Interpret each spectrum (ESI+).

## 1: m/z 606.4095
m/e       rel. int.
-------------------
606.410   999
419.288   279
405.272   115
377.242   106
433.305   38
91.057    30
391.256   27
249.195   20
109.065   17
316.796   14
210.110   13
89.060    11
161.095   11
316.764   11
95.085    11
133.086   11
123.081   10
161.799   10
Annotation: Best ion formula, uncertain: C31H57N3NaO7+. A better scan would help confirm this. Confidence 0.73. RT = 8.4 min.
Peaks: m/z 109.065 C7H9O+; m/z 377.242 C19H34N2NaO4+; m/z 391.256 C20H36N2NaO4+; m/z 405.272 C21H38N2NaO4+; m/z 419.288 C22H40N2NaO4+; m/z 433.305 C23H42N2NaO4+; m/z 606.410 C31H57N3NaO7+ (precursor)

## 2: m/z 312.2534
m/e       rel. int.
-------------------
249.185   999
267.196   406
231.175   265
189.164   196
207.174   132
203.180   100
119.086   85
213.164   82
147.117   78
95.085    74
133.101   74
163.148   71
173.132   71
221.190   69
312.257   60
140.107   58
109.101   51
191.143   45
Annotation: C18H34NO3+; most likely C18H30O3 as [M+NH4]+. No structure assigned. Confidence 0.88. RT = 8.3 min.
Peaks: m/z 95.085 C7H11+; m/z 109.101 C8H13+; m/z 119.086 C9H11+; m/z 133.101 C10H13+; m/z 147.117 C11H15+; m/z 163.148 C12H19+; m/z 203.180 C15H23+; m/z 207.174 C14H23O+; m/z 213.164 C16H21+ (C2H13NO3 lost); m/z 221.190 C15H25O+ (C3H9NO2 lost); m/z 231.175 C16H23O+ (C2H11NO2 lost); m/z 249.185 C16H25O2+ (C2H9NO lost); m/z 267.196 C16H27O3+ (C2H7N lost); m/z 312.257 C18H34NO3+ (precursor)

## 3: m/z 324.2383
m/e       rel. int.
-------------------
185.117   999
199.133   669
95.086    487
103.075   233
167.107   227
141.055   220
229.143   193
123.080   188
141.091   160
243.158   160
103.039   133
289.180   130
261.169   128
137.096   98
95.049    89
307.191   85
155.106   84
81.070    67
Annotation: C15H34NO6+; most likely C15H30O6 as [M+NH4]+. No structure assigned. Confidence 0.89. RT = 8.5 min.
Peaks: m/z 81.070 C6H9+; m/z 95.049 C6H7O+; m/z 95.086 C7H11+; m/z 103.039 C4H7O3+; m/z 103.075 C5H11O2+; m/z 123.080 C8H11O+; m/z 137.096 C9H13O+; m/z 141.055 C7H9O3+; m/z 141.091 C8H13O2+; m/z 155.106 C9H15O2+; m/z 167.107 C10H15O2+; m/z 229.143 C12H21O4+ (C3H13NO2 lost); m/z 261.169 C13H25O5+ (C2H9NO lost)

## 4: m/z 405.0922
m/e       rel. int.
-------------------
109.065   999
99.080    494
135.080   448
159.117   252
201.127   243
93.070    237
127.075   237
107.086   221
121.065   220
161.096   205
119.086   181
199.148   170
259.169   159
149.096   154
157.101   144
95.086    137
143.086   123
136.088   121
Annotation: Tentative formulas, best first: C15H23ClNaO9+ (score 0.10, explains 96%). Fragments with one fitting formula: 159.117 C12H15+, 157.101 C12H13+, 149.096 C10H13O+, 143.086 C11H11+, 135.080 C9H11O+, 127.075 C7H11O2+, 121.065 C8H9O+, 119.086 C9H11+, 109.065 C7H9O+, 107.086 C8H11+, 99.080 C6H11O+, 95.086 C7H11+, 93.070 C7H9+. RT = 8.7 min

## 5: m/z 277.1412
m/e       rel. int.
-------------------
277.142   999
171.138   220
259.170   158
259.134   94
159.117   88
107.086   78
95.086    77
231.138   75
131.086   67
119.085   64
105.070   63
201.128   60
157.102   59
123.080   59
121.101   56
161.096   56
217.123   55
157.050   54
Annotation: C14H22NaO4+; most likely C14H22O4 as [M+Na]+. No structure assigned. This ion alone may not settle the call. Confidence 0.85. RT = 8.6 min.
Peaks: m/z 95.086 C7H11+; m/z 105.070 C8H9+; m/z 107.086 C8H11+; m/z 119.085 C9H11+; m/z 121.101 C9H13+; m/z 123.080 C8H11O+; m/z 131.086 C10H11+; m/z 157.050 C7H9O4+; m/z 157.102 C12H13+; m/z 159.117 C12H15+; m/z 161.096 C11H13O+; m/z 171.138 C10H19O2+; m/z 201.128 C14H17O+ (H5NaO3 lost); m/z 217.123 C14H17O2+ (H5NaO2 lost); m/z 277.142 C14H22NaO4+ (precursor)

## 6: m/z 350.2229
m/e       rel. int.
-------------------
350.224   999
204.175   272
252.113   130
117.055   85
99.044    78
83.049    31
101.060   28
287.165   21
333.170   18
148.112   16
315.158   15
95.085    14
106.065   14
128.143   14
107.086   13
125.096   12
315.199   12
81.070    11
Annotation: Fragments with one fitting formula: 148.112 C10H14N+, 117.055 C5H9O3+, 106.065 C7H8N+, 101.060 C5H9O2+, 99.044 C5H7O2+, 95.085 C7H11+, 83.049 C5H7O+. RT = 8.6 min

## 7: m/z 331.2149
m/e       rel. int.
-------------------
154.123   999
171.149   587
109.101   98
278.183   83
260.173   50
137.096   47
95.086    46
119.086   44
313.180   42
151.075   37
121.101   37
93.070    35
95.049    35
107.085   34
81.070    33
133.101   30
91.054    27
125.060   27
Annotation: Tentative formulas, best first: C17H32ClN2O2+ (score 0.09, explains 90%). Fragments with one fitting formula: 171.149 C9H19N2O+, 154.123 C9H16NO+, 109.101 C8H13+. RT = 8.6 min

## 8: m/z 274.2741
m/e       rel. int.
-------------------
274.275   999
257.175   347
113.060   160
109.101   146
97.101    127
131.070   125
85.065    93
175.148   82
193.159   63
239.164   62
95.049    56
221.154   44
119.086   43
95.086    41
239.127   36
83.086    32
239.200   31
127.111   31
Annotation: Composition C16H36NO2+; not identified further. RT = 8.7 min

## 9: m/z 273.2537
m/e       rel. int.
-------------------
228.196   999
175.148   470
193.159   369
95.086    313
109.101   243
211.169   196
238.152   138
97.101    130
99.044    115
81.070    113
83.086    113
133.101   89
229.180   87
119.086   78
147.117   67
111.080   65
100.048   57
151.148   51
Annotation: Tentative formulas, best first: C15H33N2O2+ (score 0.11, explains 63%). Mass differences fit C2H7N to 228.196. Fragments with one fitting formula: 151.148 C11H19+, 109.101 C8H13+, 97.101 C7H13+, 95.086 C7H11+, 83.086 C6H11+, 81.070 C6H9+. RT = 8.3 min

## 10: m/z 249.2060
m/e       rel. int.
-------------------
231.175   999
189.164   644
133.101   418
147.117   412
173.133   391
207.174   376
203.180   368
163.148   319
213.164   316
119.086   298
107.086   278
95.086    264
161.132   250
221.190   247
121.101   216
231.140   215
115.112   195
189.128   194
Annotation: Best ion formula, uncertain: C13H29O4+. A better scan would help confirm this. RT = 8.4 min

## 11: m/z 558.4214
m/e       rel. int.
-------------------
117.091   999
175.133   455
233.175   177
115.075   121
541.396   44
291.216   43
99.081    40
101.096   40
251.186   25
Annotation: Tentatively PPG (9), CC(O)COC(C)COC(C)COC(C)COC(C)COC(C)COC(C)COC(C)COC(C)CO (C27H56O10, [M+NH4]+). Confidence 0.67. RT = 8.6 min.
Peaks: m/z 99.081 C6H11O+; m/z 115.075 C6H11O2+; m/z 117.091 C6H13O2+; m/z 175.133 C9H19O3+; m/z 233.175 C12H25O4+; m/z 291.216 C15H31O5+; m/z 541.396 C27H57O10+ (NH3 lost)
Structure candidates for C27H56O10 [M+NH4]+, most likely first: PPG (9), CC(O)COC(C)COC(C)COC(C)COC(C)COC(C)COC(C)COC(C)COC(C)CO 0.67; other 0.33

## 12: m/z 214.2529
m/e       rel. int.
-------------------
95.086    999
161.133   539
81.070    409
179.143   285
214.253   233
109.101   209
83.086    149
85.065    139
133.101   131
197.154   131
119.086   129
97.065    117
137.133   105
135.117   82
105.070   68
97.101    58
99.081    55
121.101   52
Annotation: Best ion formula, uncertain: C14H32N+. RT = 8.7 min

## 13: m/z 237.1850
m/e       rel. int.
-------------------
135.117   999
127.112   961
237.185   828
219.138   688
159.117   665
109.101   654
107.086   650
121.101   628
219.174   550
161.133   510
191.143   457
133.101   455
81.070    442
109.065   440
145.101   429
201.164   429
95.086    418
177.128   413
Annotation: C15H25O2+; most likely C15H24O2 as [M+H]+. No structure assigned. Confidence 0.84. RT = 8.5 min.
Peaks: m/z 81.070 C6H9+; m/z 95.086 C7H11+; m/z 107.086 C8H11+; m/z 109.065 C7H9O+; m/z 109.101 C8H13+; m/z 121.101 C9H13+; m/z 127.112 C8H15O+; m/z 133.101 C10H13+; m/z 135.117 C10H15+; m/z 159.117 C12H15+ (C3H10O2 lost); m/z 161.133 C12H17+ (C3H8O2 lost); m/z 177.128 C12H17O+ (C3H8O lost); m/z 191.143 C13H19O+ (C2H6O lost); m/z 201.164 C15H21+ (2 H2O lost); m/z 219.174 C15H23O+ (H2O lost); m/z 237.185 C15H25O2+ (precursor)

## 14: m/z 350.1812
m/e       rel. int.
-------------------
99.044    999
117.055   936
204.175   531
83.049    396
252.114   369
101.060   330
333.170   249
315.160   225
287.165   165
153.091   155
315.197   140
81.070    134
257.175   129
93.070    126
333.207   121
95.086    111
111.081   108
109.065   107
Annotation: Best ion formula, uncertain: C15H28NO8+. Confidence 0.88. RT = 8.6 min.
Peaks: m/z 81.070 C6H9+; m/z 83.049 C5H7O+; m/z 93.070 C7H9+; m/z 95.086 C7H11+; m/z 99.044 C5H7O2+; m/z 101.060 C5H9O2+; m/z 109.065 C7H9O+; m/z 111.081 C7H11O+; m/z 117.055 C5H9O3+; m/z 153.091 C9H13O2+; m/z 204.175 C14H22N+; m/z 257.175 C14H25O4+ (CH3NO4 lost)

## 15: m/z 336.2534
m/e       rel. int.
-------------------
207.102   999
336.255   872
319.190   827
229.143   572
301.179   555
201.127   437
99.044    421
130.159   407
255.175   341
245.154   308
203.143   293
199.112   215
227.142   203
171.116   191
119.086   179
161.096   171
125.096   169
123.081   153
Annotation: Best ion formula, uncertain: C20H34NO3+. This ion alone may not settle the call. Confidence 0.75. RT = 8.5 min.
Peaks: m/z 99.044 C5H7O2+; m/z 119.086 C9H11+; m/z 123.081 C8H11O+; m/z 125.096 C8H13O+; m/z 130.159 C8H20N+; m/z 161.096 C11H13O+; m/z 171.116 C13H15+; m/z 203.143 C14H19O+; m/z 207.102 C12H15O3+; m/z 255.175 C18H23O+ (C2H11NO2 lost); m/z 336.255 C20H34NO3+ (precursor)

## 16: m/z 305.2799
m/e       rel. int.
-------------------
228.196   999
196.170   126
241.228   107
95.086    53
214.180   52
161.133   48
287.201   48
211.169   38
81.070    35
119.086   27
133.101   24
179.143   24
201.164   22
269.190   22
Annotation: Best ion formula, uncertain: C16H37N2O3+. This ion alone may not settle the call. Confidence 0.62. RT = 8.7 min.
Peaks: m/z 95.086 C7H11+; m/z 161.133 C12H17+; m/z 228.196 C13H26NO2+ (C3H11NO lost); m/z 241.228 C14H29N2O+ (C2H8O2 lost)

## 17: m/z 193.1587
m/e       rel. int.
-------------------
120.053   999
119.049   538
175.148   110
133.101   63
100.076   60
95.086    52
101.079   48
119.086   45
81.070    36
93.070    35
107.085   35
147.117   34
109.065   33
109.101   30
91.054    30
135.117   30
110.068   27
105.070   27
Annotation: Composition C13H21O+; not identified further. May be an in-source fragment. Some main peaks are unassigned, so the spectrum may be mixed. RT = 8.3 min

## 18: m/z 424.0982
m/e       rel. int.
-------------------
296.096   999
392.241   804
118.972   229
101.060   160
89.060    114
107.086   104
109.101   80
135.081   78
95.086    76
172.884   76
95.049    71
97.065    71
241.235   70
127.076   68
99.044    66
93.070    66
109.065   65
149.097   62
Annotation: Fragments with one fitting formula: 135.081 C9H11O+, 127.076 C7H11O2+, 109.101 C8H13+, 109.065 C7H9O+, 107.086 C8H11+, 101.060 C5H9O2+, 99.044 C5H7O2+, 97.065 C6H9O+, 95.086 C7H11+, 95.049 C6H7O+, 93.070 C7H9+, 89.060 C4H9O2+. RT = 8.7 min

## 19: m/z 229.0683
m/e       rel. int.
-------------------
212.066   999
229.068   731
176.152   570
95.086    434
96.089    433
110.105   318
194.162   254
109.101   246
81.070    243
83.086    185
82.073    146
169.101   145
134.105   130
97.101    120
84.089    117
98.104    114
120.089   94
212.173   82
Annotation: Best ion formula, uncertain: C14H13OS+. RT = 8.3 min

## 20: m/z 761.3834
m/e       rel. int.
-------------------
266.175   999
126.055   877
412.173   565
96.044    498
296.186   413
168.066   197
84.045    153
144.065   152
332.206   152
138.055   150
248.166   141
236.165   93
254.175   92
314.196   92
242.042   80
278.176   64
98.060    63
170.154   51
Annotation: Fragments with one fitting formula: 170.154 C10H20NO+, 168.066 C8H10NO3+, 144.065 C6H10NO3+, 138.055 C7H8NO2+, 126.055 C6H8NO2+, 98.060 C5H8NO+, 96.044 C5H6NO+, 84.045 C4H6NO+. RT = 8.7 min

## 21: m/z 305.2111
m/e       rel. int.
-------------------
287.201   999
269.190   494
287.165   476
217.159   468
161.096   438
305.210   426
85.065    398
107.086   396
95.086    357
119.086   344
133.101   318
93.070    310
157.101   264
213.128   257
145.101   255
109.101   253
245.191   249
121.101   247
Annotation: C19H29O3+; most likely C19H28O3 as [M+H]+. No structure assigned. Confidence 0.77. RT = 8.6 min.
Peaks: m/z 85.065 C5H9O+; m/z 93.070 C7H9+; m/z 95.086 C7H11+; m/z 107.086 C8H11+; m/z 109.101 C8H13+; m/z 119.086 C9H11+; m/z 121.101 C9H13+; m/z 133.101 C10H13+; m/z 145.101 C11H13+; m/z 157.101 C12H13+; m/z 161.096 C11H13O+; m/z 217.159 C15H21O+ (C4H8O2 lost); m/z 245.191 C17H25O+ (C2H4O2 lost); m/z 269.190 C19H25O+ (2 H2O lost); m/z 287.201 C19H27O2+ (H2O lost); m/z 305.210 C19H29O3+ (precursor)

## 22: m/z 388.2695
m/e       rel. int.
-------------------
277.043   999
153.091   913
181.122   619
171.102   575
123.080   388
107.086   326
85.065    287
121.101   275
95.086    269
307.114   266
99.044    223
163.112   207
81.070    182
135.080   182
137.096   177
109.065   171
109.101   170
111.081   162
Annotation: C20H38NO6+; most likely C20H34O6 as [M+NH4]+. No structure assigned. Confidence 0.87. RT = 8.5 min.
Peaks: m/z 81.070 C6H9+; m/z 85.065 C5H9O+; m/z 95.086 C7H11+; m/z 99.044 C5H7O2+; m/z 107.086 C8H11+; m/z 109.065 C7H9O+; m/z 109.101 C8H13+; m/z 111.081 C7H11O+; m/z 121.101 C9H13+; m/z 123.080 C8H11O+; m/z 135.080 C9H11O+; m/z 137.096 C9H13O+; m/z 153.091 C9H13O2+; m/z 163.112 C11H15O+; m/z 171.102 C9H15O3+; m/z 181.122 C11H17O2+

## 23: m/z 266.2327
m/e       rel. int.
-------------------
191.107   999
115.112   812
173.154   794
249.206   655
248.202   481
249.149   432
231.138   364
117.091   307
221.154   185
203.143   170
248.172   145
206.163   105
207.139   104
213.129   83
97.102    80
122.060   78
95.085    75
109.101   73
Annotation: C13H32NO4+; most likely C13H28O4 as [M+NH4]+. No structure assigned. RT = 8.3 min

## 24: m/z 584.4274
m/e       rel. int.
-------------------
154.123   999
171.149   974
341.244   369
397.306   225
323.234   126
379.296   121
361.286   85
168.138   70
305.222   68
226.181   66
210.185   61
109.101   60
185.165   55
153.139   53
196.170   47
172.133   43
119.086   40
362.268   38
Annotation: Best ion formula, uncertain: C31H58N3O7+. Confidence 0.62. RT = 8.6 min.
Peaks: m/z 109.101 C8H13+; m/z 119.086 C9H11+; m/z 153.139 C9H17N2+; m/z 154.123 C9H16NO+; m/z 168.138 C10H18NO+; m/z 171.149 C9H19N2O+; m/z 172.133 C9H18NO2+; m/z 185.165 C10H21N2O+; m/z 196.170 C12H22NO+; m/z 210.185 C13H24NO+; m/z 226.181 C13H24NO2+; m/z 305.222 C18H29N2O2+; m/z 323.234 C18H31N2O3+; m/z 341.244 C18H33N2O4+; m/z 361.286 C22H37N2O2+; m/z 379.296 C22H39N2O3+; m/z 397.306 C22H41N2O4+

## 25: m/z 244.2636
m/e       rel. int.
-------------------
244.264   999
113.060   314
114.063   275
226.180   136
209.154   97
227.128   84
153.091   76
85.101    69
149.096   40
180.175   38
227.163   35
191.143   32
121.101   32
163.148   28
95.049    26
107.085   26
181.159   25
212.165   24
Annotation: Best ion formula, uncertain: C15H34NO+. This ion alone may not settle the call. RT = 8.6 min

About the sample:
Source given for the study: environmental samples
Acquired on: Q Exactive
Study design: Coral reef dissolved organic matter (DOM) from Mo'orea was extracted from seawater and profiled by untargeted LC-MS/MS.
Material: seawater DOM (PPL extract)
Method: Q Exactive LC-MS/MS, PPL extract
Setting: coral reef, Mo'orea
Study: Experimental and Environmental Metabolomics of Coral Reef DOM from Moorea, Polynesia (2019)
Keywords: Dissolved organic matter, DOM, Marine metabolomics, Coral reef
